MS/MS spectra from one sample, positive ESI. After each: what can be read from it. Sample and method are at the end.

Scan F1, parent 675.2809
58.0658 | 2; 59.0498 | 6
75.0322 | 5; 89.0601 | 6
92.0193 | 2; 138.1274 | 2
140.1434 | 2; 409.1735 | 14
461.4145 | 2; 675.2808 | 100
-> Tentative composition C33H50NaO9P2+. Another ion of the same compound would help confirm this. Retention time: 3.6 min.

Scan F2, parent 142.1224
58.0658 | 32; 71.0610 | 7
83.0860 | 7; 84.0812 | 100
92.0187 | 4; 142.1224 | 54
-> Ion C8H16NO+, likely [M+H]+ of C8H15NO; structure open. Retention time: 3.6 min.
Peaks:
- 58.0658 = C3H8N+ (loss of C5H8O)
- 83.0860 = C6H11+ (loss of C2H5NO)
- 84.0812 = C5H10N+ (loss of C3H6O)
- 142.1224 = C8H16NO+ precursor

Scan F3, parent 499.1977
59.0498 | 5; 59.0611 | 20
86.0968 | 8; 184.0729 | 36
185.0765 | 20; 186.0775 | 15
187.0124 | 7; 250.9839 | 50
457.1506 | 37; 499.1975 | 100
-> By mass alone: 86.0968 C5H12N+. Retention time: 3.6 min.

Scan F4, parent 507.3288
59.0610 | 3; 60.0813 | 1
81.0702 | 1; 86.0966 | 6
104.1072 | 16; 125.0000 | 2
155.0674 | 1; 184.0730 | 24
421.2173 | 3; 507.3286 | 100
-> By mass alone: 104.1072 C5H14NO+, 86.0966 C5H12N+, 59.0610 C2H7N2+. Commonly read as 104.1072 (choline), though other structures fit. Retention time: 3.5 min.

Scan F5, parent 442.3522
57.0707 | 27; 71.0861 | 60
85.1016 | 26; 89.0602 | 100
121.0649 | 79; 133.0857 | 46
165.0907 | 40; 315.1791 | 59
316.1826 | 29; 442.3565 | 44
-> Ion C25H48NO5+, likely [M+NH4]+ of C25H44O5; structure open. Retention time: 3.5 min.
Peaks:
- 57.0707 = C4H9+
- 71.0861 = C5H11+
- 85.1016 = C6H13+
- 121.0649 = C8H9O+
- 165.0907 = C10H13O2+
- 442.3565 = C25H48NO5+ precursor

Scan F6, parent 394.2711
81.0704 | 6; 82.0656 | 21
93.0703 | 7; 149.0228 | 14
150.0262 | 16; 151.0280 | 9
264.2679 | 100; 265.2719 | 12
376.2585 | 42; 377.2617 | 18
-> Tentative composition C19H41NO5P+. Retention time: 3.4 min.

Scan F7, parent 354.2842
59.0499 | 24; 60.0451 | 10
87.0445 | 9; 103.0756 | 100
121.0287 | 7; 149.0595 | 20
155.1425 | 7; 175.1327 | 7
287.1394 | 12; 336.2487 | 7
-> Ion C17H40NO6+, likely [M+NH4]+ of C17H36O6; structure open. Class: Organooxygen compounds. A better scan would help confirm this. Retention time: 3.5 min.
Structure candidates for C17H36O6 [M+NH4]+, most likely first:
- 0.38 CCCCOCCOCCOCOCCOCCOCCCC
- 0.62 not listed
Peaks:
- 59.0499 = C3H7O+
- 87.0445 = C4H7O2+
- 103.0756 = C5H11O2+
- 155.1425 = C10H19O+
- 175.1327 = C9H19O3+

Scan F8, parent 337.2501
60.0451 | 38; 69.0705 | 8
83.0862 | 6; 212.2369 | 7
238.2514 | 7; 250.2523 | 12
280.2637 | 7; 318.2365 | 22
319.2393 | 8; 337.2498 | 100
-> By mass alone: 83.0862 C6H11+, 69.0705 C5H9+. Retention time: 3.6 min.

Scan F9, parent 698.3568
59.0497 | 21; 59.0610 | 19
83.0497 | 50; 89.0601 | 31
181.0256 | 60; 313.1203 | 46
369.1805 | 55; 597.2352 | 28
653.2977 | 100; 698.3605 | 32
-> By mass alone: 89.0601 C4H9O2+, 83.0497 C5H7O+, 59.0610 C2H7N2+, 59.0497 C3H7O+. Commonly read as 89.0601 (polyethylene glycol unit), though other structures fit. Retention time: 3.6 min.

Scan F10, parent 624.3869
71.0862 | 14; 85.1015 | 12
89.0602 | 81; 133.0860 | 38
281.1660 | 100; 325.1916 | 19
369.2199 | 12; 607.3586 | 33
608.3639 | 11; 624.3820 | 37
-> By mass alone: 133.0860 C6H13O3+, 89.0602 C4H9O2+, 85.1015 C6H13+, 71.0862 C5H11+. Commonly read as 133.0860 (polyethylene glycol unit), 89.0602 (polyethylene glycol unit), though other structures fit. Retention time: 3.5 min.

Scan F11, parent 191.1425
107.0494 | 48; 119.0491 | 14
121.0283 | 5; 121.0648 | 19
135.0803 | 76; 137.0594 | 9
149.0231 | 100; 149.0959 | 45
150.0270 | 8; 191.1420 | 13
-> Composition C13H19O+; not identified further. Retention time: 3.4 min.
Peaks:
- 107.0494 = C7H7O+ (loss of C6H12)
- 119.0491 = C8H7O+ (loss of C5H12)
- 121.0648 = C8H9O+ (loss of C5H10)
- 135.0803 = C9H11O+ (loss of C4H8)
- 149.0959 = C10H13O+ (loss of C3H6)
- 191.1420 = C13H19O+ precursor

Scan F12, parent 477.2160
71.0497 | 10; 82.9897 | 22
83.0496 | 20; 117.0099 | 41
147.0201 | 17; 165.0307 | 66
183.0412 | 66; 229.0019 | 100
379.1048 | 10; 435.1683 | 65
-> By mass alone: 83.0496 C5H7O+, 71.0497 C4H7O+. Retention time: 3.5 min.

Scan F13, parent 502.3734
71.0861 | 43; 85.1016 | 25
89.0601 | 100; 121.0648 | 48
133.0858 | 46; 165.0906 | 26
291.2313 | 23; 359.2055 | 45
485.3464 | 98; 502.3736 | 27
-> [M+NH4]+ of C27H48O7; a weak lead is CCCCCCCCCc1ccc(OCCOCCOCCOCCOCCOCCO)cc1 or something close to it. Class: Benzene and substituted derivatives. Retention time: 3.5 min.
Structure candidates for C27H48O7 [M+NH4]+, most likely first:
- 0.21 CCCCCCC(C)(C)c1ccc(OCCOCCOCCOCCOCCOCCO)cc1
- 0.14 CCCCCCCCCc1ccc(OCCOCCOCCOCCOCCOCCO)cc1
- 0.65 not listed
Peaks:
- 71.0861 = C5H11+
- 85.1016 = C6H13+
- 121.0648 = C8H9O+
- 165.0906 = C10H13O2+
- 502.3736 = C27H52NO7+ precursor

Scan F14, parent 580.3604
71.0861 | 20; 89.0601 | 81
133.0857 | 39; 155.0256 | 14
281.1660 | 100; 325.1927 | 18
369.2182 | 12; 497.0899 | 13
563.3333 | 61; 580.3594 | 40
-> By mass alone: 89.0601 C4H9O2+, 71.0861 C5H11+. Commonly read as 89.0601 (polyethylene glycol unit), though other structures fit. Retention time: 3.6 min.

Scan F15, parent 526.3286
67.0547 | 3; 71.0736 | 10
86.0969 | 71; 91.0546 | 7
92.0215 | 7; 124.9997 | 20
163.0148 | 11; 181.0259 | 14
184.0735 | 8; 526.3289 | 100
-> By mass alone: 91.0546 C7H7+, 86.0969 C5H12N+. Retention time: 3.5 min.

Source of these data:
Organism: Homo sapiens
MS platform: Q-Exactive MS
Study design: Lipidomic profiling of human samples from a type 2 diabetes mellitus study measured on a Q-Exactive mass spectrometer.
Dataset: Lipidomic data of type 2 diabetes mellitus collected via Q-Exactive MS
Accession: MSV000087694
